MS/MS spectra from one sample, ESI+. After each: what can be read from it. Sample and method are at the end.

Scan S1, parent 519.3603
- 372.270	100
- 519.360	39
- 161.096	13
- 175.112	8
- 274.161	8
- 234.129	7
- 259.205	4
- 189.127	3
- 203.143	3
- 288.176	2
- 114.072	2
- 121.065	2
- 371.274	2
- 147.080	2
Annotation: Ranked ion formulas (unconfirmed): C33H47N2O3+ 0.12. Retention time: 5.1 min.

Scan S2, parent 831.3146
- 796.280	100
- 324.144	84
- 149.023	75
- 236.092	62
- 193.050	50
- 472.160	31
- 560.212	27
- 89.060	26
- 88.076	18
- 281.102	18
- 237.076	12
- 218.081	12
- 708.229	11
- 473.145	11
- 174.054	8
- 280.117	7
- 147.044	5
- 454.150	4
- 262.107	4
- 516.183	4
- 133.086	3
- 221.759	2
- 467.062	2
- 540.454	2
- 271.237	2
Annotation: Losses from the precursor: H2O + NH3 to 796.280. Low-mass fragments fit 89.060 C4H9O2+, 88.076 C4H10NO+. Possible markers: 89.060 (polyethylene glycol unit). Retention time: 5.4 min.

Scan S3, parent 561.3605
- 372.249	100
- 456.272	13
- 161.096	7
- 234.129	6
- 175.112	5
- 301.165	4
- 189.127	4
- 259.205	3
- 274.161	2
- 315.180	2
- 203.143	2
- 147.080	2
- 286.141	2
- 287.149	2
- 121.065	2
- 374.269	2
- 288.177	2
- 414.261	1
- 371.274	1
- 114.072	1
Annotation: No annotation. Retention time: 5.4 min.

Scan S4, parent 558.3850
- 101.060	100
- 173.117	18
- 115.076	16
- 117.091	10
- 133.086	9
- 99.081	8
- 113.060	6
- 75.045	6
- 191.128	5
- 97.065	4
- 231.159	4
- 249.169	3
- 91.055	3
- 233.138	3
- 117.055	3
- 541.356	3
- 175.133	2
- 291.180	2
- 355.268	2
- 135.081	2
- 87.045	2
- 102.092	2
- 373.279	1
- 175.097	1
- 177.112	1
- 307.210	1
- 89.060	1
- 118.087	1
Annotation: Low-mass fragments fit 101.060 C5H9O2+, 99.081 C6H11O+, 75.045 C3H7O2+. Ranked ion formulas (unconfirmed): C26H56NO11+ 0.36. Retention time: 5.5 min.

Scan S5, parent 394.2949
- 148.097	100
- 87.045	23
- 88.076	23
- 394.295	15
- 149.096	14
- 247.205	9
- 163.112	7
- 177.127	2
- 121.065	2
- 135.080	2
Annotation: Tentative composition C23H40NO4+. Confidence 0.86. Retention time: 5.5 min.
Peak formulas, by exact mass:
  394.295: precursor
  247.205: C17H27O+
  163.112: C11H15O+
  149.096: C10H13O+
  148.097: C6H14NO3+
  88.076: C4H10NO+
  87.045: C4H7O2+

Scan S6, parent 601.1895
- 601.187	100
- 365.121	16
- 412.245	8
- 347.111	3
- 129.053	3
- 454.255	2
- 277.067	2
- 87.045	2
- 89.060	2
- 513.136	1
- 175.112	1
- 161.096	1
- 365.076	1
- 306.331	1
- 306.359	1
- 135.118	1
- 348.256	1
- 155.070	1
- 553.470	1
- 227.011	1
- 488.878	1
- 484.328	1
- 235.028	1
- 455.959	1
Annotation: Tentative composition C28H34NaO13+. This ion alone may not settle the call. Confidence 0.69. Retention time: 5.6 min.
Peak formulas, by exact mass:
  601.187: precursor
  513.136: C24H26NaO11+ loss of C4H8O2
  365.121: C16H22NaO8+
  277.067: C12H14NaO6+
  175.112: C12H15O+
  161.096: C11H13O+
  155.070: C8H11O3+
  135.118: C10H15+
  129.053: C4H10NaO3+
  89.060: C4H9O2+
  87.045: C4H7O2+

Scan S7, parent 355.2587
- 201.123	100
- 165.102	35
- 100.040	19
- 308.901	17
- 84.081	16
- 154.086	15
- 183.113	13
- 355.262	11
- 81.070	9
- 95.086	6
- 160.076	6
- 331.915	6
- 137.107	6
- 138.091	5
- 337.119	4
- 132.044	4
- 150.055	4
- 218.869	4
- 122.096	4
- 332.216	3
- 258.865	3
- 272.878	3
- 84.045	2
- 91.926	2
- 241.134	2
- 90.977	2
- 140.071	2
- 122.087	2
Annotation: Tentative composition C19H35N2O4+. Confidence 0.60. Retention time: 5.7 min.
Peak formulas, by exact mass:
  355.262: precursor
  201.123: C9H17N2O3+
  183.113: C9H15N2O2+
  165.102: C9H13N2O+
  160.076: C10H10NO+
  154.086: C8H12NO2+
  150.055: C8H8NO2+
  138.091: C8H12NO+
  137.107: C8H13N2+
  132.044: C8H6NO+
  100.040: C4H6NO2+
  95.086: C7H11+
  84.081: C5H10N+
  81.070: C6H9+

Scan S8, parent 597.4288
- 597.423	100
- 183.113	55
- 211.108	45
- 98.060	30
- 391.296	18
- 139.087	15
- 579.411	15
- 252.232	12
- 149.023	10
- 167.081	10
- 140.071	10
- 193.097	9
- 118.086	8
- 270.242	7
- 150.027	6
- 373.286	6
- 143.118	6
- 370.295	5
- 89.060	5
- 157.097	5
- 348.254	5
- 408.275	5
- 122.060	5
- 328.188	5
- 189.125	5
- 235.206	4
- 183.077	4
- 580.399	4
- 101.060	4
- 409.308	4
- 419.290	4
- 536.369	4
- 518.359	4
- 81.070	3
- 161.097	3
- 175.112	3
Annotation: Low-mass fragments fit 143.118 C7H15N2O+, 118.086 C5H12NO2+, 101.060 C5H9O2+, 98.060 C5H8NO+, 89.060 C4H9O2+, 81.070 C6H9+. Ranked ion formulas (unconfirmed): C36H57N2O5+ 0.24. Retention time: 5.7 min.

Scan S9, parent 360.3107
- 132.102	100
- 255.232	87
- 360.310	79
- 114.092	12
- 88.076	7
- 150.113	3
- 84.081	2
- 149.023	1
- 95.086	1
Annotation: [M+H]+ of C20H41NO4; probably 2-[bis(2-hydroxyethyl)amino]ethyl tetradecanoate, CCCCCCCCCCCCCC(=O)OCCN(CCO)CCO or a near isomer. Confidence 0.72. Retention time: 6.0 min.
Peak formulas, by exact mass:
  360.310: precursor
  255.232: C16H31O2+
  132.102: C6H14NO2+
  114.092: C6H12NO+
  88.076: C4H10NO+
Chance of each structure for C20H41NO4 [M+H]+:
  72% 2-[bis(2-hydroxyethyl)amino]ethyl tetradecanoate, CCCCCCCCCCCCCC(=O)OCCN(CCO)CCO
  28% other

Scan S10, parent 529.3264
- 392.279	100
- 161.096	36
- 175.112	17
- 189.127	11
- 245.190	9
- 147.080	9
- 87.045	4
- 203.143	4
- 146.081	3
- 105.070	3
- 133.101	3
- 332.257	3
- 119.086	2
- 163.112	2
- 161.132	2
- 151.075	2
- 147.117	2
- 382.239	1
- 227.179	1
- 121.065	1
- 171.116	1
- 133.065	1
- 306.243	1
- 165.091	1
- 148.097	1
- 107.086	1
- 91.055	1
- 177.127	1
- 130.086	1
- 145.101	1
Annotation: Ranked ion formulas (unconfirmed): C30H45N2O6+ 0.15. Retention time: 6.0 min.

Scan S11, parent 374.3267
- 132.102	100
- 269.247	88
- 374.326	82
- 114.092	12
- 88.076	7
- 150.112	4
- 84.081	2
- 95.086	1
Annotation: Tentatively 2-[bis(2-hydroxyethyl)amino]ethyl pentadecanoate, CCCCCCCCCCCCCCC(=O)OCCN(CCO)CCO or a related isomer (C21H43NO4, [M+H]+). Confidence 0.50. Retention time: 6.1 min.
Peak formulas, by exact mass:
  374.326: precursor
  269.247: C17H33O2+
  132.102: C6H14NO2+
  114.092: C6H12NO+
  88.076: C4H10NO+
Chance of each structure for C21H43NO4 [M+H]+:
  50% 2-[bis(2-hydroxyethyl)amino]ethyl pentadecanoate, CCCCCCCCCCCCCCC(=O)OCCN(CCO)CCO
  50% other

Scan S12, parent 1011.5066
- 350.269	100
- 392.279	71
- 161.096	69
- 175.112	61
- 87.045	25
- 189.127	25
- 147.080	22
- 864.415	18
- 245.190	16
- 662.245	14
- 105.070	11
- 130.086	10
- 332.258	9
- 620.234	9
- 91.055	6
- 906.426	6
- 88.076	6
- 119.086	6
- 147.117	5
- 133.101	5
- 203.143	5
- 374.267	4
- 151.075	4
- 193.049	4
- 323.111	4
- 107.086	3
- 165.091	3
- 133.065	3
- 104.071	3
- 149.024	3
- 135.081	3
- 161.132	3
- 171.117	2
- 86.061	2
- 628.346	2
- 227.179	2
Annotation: Low-mass fragments fit 147.117 C11H15+, 119.086 C9H11+, 105.070 C8H9+, 91.055 C7H7+, 88.076 C4H10NO+, 87.045 C4H7O2+. Retention time: 6.1 min.

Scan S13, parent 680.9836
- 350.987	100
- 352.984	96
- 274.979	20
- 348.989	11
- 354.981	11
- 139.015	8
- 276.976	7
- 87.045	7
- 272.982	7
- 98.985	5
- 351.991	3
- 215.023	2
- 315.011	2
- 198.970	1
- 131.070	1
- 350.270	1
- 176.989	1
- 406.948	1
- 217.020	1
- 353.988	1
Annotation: Reads as inorganic or metal-containing ion. Confidence 0.80. Retention time: 6.3 min.

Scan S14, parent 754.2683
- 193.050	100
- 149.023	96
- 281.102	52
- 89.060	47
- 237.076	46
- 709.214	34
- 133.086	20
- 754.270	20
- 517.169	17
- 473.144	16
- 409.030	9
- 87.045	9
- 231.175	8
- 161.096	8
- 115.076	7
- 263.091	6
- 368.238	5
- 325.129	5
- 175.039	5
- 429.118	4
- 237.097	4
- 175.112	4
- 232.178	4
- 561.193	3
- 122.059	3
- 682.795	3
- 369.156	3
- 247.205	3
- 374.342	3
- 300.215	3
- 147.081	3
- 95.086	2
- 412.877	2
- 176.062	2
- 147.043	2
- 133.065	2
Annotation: Losses from the precursor: C2H7N to 709.214. Low-mass fragments fit 89.060 C4H9O2+, 87.045 C4H7O2+. Possible markers: 89.060 (polyethylene glycol unit). Ranked ion formulas (unconfirmed): C31H49NO18P+ 0.21. Retention time: 6.5 min.

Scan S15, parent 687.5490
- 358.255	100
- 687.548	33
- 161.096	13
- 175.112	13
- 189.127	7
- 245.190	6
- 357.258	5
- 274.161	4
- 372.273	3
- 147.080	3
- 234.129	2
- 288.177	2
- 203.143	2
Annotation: Ranked ion formulas (unconfirmed): C38H75N2O8+ 0.16. Retention time: 6.6 min.

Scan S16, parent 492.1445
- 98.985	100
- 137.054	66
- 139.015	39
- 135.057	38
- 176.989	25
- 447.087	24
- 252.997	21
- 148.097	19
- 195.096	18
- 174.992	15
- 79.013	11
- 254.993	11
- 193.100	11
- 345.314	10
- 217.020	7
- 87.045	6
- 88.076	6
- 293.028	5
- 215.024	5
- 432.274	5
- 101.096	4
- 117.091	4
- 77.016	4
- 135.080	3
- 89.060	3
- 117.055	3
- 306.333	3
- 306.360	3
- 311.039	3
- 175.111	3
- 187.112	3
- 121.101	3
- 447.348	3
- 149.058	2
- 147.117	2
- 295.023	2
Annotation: Losses from the precursor: C2H7N to 447.087. Low-mass fragments fit 148.097 C6H14NO3+, 88.076 C4H10NO+, 87.045 C4H7O2+. Retention time: 6.6 min.

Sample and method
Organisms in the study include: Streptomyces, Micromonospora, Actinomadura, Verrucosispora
Mass spectrometer: Q Exactive
Preparation in this study: Strains grown 7 days in medium A1 at 30 C, broth extracted with EtOAc, dissolved in MeOH at 2 mg/mL; Vanquish UHPLC, Kinetex C18 column, Q Exactive positive mode DDA.
Medium: medium A1
Extract: ethyl acetate
Strain: PTE-010
Method: Q Exactive, C18, positive mode
Time: 7 days
Material: bacterial culture crude extract
Dataset: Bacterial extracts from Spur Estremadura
